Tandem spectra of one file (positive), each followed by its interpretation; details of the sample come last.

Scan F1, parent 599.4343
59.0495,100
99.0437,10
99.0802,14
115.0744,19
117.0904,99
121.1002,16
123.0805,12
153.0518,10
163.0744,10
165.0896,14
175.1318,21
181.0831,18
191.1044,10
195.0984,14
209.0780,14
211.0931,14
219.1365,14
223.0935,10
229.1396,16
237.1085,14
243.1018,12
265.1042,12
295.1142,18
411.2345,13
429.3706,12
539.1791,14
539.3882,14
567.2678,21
[M+H]+ of C30H62O11; best candidate, uncertain: PPG (10), CC(O)COC(C)COC(C)COC(C)COC(C)COC(C)COC(C)COC(C)COC(C)COC(C)CO. Likely class: Organooxygen compounds. (p = 0.52). RT 8.4 min.
Assigned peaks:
59.0495 C3H7O+
99.0437 C5H7O2+
99.0802 C6H11O+
115.0744 C6H11O2+
117.0904 C6H13O2+
121.1002 C9H13+
123.0805 C8H11O+
163.0744 C10H11O2+
165.0896 C10H13O2+
175.1318 C9H19O3+
219.1365 C14H19O2+
Candidates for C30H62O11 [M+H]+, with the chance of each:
PPG (10), CC(O)COC(C)COC(C)COC(C)COC(C)COC(C)COC(C)COC(C)COC(C)COC(C)CO: 0.52
CC(O)COC(C)COC(C)COC(C)COC(C)COCC(C)OCC(C)OCC(C)OCC(C)OCC(C)O: 0.16
not listed: 0.32

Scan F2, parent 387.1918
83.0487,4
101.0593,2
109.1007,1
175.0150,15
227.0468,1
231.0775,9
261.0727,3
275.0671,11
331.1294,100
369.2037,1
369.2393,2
Best ion formula, uncertain: C21H27N2O5+. A better scan would help confirm this. RT 8.4 min.

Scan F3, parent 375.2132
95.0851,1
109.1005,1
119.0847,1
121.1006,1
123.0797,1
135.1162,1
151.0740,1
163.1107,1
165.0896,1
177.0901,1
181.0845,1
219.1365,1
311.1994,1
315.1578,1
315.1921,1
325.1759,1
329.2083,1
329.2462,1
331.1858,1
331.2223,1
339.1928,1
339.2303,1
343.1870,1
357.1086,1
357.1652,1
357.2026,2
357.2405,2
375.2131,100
Ion C20H32NaO5+, likely [M+Na]+ of C20H32O5; structure open. (p = 0.74). RT 8.4 min.
Assigned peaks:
95.0851 C7H11+
109.1005 C8H13+
119.0847 C9H11+
121.1006 C9H13+
123.0797 C8H11O+
135.1162 C10H15+
151.0740 C9H11O2+
163.1107 C11H15O+
165.0896 C10H13O2+
177.0901 C11H13O2+
181.0845 C10H13O3+
219.1365 C14H19O2+
315.1921 C18H28NaO3+
329.2083 C19H30NaO3+
331.2223 C19H32NaO3+
343.1870 C19H28NaO4+
357.2026 C20H30NaO4+
375.2131 C20H32NaO5+ (precursor)
Candidates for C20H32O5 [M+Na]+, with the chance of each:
Thromboxane A2, CCCCCC(O)C=CC1OC2CC(O2)C1CC=CCCCC(=O)O: 0.25
not listed: 0.75

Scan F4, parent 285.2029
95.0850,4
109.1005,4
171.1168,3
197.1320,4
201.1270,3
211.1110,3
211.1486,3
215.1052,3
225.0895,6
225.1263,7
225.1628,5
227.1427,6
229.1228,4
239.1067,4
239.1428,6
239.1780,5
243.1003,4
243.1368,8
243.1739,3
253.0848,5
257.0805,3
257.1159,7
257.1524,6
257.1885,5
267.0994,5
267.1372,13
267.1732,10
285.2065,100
Formula: undetermined. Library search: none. RT 8.5 min.

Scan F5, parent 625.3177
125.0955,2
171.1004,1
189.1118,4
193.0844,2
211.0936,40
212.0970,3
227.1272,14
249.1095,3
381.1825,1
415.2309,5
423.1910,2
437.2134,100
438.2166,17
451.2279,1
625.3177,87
Best ion formula, uncertain: C30H50NaO12+. RT 8.5 min.
Assigned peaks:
211.0936 C9H16NaO4+
227.1272 C12H19O4+
415.2309 C21H35O8+
437.2134 C21H34NaO8+
625.3177 C30H50NaO12+ (precursor)

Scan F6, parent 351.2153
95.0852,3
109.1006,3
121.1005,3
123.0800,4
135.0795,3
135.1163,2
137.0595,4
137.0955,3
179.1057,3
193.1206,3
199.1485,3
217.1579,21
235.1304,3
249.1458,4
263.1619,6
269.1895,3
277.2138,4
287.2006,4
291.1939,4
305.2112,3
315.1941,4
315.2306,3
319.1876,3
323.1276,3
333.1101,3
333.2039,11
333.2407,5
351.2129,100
Mass differences fit H2O to 333.2039, 2 H2O to 315.1941, C2H4O2 to 291.1939, C2H2O3 to 277.2138. Small ions: 137.0955 C9H13O+, 137.0595 C8H9O2+, 135.1163 C10H15+, 135.0795 C9H11O+, 123.0800 C8H11O+, 121.1005 C9H13+, 109.1006 C8H13+, 95.0852 C7H11+. Formula: undetermined. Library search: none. RT 8.5 min.

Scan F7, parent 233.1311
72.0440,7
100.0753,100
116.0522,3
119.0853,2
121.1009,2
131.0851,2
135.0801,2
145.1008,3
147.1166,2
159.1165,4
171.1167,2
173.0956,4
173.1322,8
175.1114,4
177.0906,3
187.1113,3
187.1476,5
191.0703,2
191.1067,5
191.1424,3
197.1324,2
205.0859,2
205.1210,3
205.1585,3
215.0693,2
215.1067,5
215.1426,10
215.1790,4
Small ions: 100.0753 C5H10NO+, 72.0440 C3H6NO+. Formula: undetermined. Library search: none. RT 8.5 min.

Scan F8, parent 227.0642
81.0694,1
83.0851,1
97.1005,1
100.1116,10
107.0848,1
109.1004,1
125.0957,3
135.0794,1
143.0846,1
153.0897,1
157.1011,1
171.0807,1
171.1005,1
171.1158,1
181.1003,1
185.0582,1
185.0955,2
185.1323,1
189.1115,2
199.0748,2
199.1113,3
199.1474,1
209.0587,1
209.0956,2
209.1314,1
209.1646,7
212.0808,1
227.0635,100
Formula: undetermined. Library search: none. RT 8.5 min.

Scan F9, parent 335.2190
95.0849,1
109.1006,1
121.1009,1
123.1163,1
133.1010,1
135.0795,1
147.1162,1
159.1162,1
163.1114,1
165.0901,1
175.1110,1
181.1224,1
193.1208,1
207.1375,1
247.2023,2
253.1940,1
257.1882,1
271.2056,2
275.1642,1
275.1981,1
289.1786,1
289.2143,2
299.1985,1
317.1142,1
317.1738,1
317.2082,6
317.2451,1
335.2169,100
Ion C18H32NaO4+, likely [M+Na]+ of C18H32O4; structure open. A better scan would help confirm this. (p = 0.89). RT 8.6 min.
Assigned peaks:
95.0849 C7H11+
109.1006 C8H13+
121.1009 C9H13+
123.1163 C9H15+
133.1010 C10H13+
135.0795 C9H11O+
147.1162 C11H15+
159.1162 C12H15+
163.1114 C11H15O+
165.0901 C10H13O2+
175.1110 C12H15O+
181.1224 C11H17O2+
193.1208 C12H17O2+
207.1375 C13H19O2+
247.2023 C15H28NaO+
257.1882 C18H25O+
275.1981 C16H28NaO2+
317.2082 C18H30NaO3+
335.2169 C18H32NaO4+ (precursor)

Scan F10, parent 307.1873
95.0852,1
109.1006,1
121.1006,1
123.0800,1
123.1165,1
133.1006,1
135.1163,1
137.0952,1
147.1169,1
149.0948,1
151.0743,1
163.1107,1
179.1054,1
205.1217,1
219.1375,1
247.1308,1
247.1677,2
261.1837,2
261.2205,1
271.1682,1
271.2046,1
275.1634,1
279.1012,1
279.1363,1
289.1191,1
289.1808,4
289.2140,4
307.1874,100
Small ions: 137.0952 C9H13O+, 135.1163 C10H15+, 123.1165 C9H15+, 123.0800 C8H11O+, 121.1006 C9H13+, 109.1006 C8H13+, 95.0852 C7H11+. Formula: undetermined. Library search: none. RT 8.6 min.

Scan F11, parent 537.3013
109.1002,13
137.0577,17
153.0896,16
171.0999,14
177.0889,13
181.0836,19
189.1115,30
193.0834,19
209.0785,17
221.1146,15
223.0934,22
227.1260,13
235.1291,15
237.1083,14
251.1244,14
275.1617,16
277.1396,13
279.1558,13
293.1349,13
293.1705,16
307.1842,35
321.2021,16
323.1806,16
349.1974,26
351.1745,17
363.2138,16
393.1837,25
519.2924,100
Formula: undetermined. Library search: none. RT 8.6 min.

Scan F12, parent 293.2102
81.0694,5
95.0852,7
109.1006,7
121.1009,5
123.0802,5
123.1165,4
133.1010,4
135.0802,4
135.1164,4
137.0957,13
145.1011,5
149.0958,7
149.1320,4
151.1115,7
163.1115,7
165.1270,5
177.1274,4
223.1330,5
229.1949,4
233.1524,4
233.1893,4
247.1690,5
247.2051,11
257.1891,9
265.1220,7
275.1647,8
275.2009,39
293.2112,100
The ion is C18H29O3+. (p = 1.00). RT 8.7 min.
Assigned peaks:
81.0694 C6H9+
95.0852 C7H11+
109.1006 C8H13+
121.1009 C9H13+
123.0802 C8H11O+
123.1165 C9H15+
133.1010 C10H13+
135.0802 C9H11O+
135.1164 C10H15+
137.0957 C9H13O+
145.1011 C11H13+
149.0958 C10H13O+
149.1320 C11H17+
151.1115 C10H15O+
163.1115 C11H15O+
165.1270 C11H17O+
177.1274 C12H17O+
223.1330 C13H19O3+
229.1949 C17H25+
233.1524 C15H21O2+
233.1893 C16H25O+
247.1690 C16H23O2+
247.2051 C17H27O+
257.1891 C18H25O+
293.2112 C18H29O3+ (precursor)
Candidates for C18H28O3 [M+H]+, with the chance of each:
FA 18:4+1O, CCC=CCC1C(=O)C=CC1CCCCCCCC(=O)O: 0.08
not listed: 0.92

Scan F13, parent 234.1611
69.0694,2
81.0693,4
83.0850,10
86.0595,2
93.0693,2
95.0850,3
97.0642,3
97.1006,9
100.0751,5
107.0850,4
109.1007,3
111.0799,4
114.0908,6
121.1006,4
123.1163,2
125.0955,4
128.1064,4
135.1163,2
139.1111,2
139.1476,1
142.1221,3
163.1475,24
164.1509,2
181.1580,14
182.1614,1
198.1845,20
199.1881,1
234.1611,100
Best ion formula, uncertain: C12H25ClNO+. (p = 0.79). RT 8.7 min.
Assigned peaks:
69.0694 C5H9+
81.0693 C6H9+
83.0850 C6H11+
86.0595 C4H8NO+
93.0693 C7H9+
95.0850 C7H11+
97.0642 C6H9O+
97.1006 C7H13+
100.0751 C5H10NO+
107.0850 C8H11+
109.1007 C8H13+
111.0799 C7H11O+
114.0908 C6H12NO+
121.1006 C9H13+
123.1163 C9H15+
125.0955 C8H13O+
128.1064 C7H14NO+
139.1476 C10H19+
142.1221 C8H16NO+
198.1845 C12H24NO+
234.1611 C12H25ClNO+ (precursor)

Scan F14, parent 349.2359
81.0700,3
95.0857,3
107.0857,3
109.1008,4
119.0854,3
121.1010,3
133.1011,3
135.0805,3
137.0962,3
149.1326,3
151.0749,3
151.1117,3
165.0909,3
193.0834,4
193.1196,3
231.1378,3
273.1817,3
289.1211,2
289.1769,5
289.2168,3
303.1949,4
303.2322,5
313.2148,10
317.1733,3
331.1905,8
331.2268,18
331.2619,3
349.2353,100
The ion is C21H33O4+. (p = 0.99). RT 8.7 min.
Assigned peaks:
81.0700 C6H9+
95.0857 C7H11+
107.0857 C8H11+
109.1008 C8H13+
119.0854 C9H11+
121.1010 C9H13+
133.1011 C10H13+
135.0805 C9H11O+
137.0962 C9H13O+
149.1326 C11H17+
151.0749 C9H11O2+
151.1117 C10H15O+
165.0909 C10H13O2+
231.1378 C15H19O2+
303.1949 C19H27O3+
313.2148 C21H29O2+
349.2353 C21H33O4+ (precursor)

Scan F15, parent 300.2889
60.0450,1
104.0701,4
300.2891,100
Ion C18H38NO2+, likely [M+H]+ of C18H37NO2; structure open. A better scan would help confirm this. (p = 0.73). RT 8.8 min.
Assigned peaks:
60.0450 C2H6NO+
104.0701 C4H10NO2+
300.2891 C18H38NO2+ (precursor)

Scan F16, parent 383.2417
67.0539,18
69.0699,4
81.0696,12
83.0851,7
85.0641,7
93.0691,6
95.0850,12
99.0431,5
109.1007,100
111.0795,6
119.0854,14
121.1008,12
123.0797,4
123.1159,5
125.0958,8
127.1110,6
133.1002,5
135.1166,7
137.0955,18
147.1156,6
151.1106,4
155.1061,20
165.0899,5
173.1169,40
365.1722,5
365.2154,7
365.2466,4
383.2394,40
Best ion formula, uncertain: C21H35O6+. Another ion of the same compound would help confirm this. (p = 0.75). RT 9.0 min.
Assigned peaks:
67.0539 C5H7+
69.0699 C5H9+
81.0696 C6H9+
83.0851 C6H11+
85.0641 C5H9O+
93.0691 C7H9+
95.0850 C7H11+
99.0431 C5H7O2+
109.1007 C8H13+
111.0795 C7H11O+
119.0854 C9H11+
121.1008 C9H13+
123.0797 C8H11O+
123.1159 C9H15+
125.0958 C8H13O+
127.1110 C8H15O+
133.1002 C10H13+
135.1166 C10H15+
137.0955 C9H13O+
147.1156 C11H15+
151.1106 C10H15O+
155.1061 C9H15O2+
165.0899 C10H13O2+
173.1169 C9H17O3+
383.2394 C21H35O6+ (precursor)

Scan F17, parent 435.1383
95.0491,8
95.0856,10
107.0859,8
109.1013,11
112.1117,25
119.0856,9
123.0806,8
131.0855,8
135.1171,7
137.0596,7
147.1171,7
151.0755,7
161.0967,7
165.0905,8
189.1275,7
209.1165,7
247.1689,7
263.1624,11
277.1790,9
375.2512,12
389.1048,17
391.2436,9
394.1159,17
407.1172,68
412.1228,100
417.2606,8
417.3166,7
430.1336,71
Small ions: 165.0905 C10H13O2+, 137.0596 C8H9O2+, 131.0855 C10H11+, 119.0856 C9H11+, 112.1117 C7H14N+, 95.0856 C7H11+, 95.0491 C6H7O+. Formula: undetermined. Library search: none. RT 9.0 min.

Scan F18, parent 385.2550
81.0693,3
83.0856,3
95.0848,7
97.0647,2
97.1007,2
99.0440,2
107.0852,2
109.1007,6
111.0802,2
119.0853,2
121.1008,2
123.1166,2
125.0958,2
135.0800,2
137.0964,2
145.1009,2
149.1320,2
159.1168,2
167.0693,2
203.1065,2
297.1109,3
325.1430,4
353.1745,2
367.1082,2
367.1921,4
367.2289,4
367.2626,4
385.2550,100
Small ions: 159.1168 C12H15+, 149.1320 C11H17+, 145.1009 C11H13+, 135.0800 C9H11O+, 125.0958 C8H13O+, 123.1166 C9H15+, 121.1008 C9H13+, 119.0853 C9H11+, 111.0802 C7H11O+, 109.1007 C8H13+, 107.0852 C8H11+, 99.0440 C5H7O2+, 97.1007 C7H13+, 97.0647 C6H9O+, 95.0848 C7H11+, 83.0856 C6H11+, 81.0693 C6H9+. Formula: undetermined. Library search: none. RT 9.0 min.

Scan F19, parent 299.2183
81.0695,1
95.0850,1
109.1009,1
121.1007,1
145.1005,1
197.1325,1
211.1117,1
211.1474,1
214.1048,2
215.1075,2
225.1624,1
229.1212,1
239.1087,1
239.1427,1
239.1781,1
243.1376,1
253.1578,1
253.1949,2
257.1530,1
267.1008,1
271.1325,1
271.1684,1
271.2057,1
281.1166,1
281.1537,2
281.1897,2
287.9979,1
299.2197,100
Small ions: 95.0850 C7H11+, 81.0695 C6H9+. Formula: undetermined. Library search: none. RT 9.0 min.

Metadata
Source given for the study: environmental samples
Mass spectrometer: LTQ Orbitrap Elite
Study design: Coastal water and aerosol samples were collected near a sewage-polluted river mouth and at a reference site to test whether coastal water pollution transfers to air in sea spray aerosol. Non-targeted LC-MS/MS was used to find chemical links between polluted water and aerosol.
This injection: material: sea spray aerosol on filter
Project: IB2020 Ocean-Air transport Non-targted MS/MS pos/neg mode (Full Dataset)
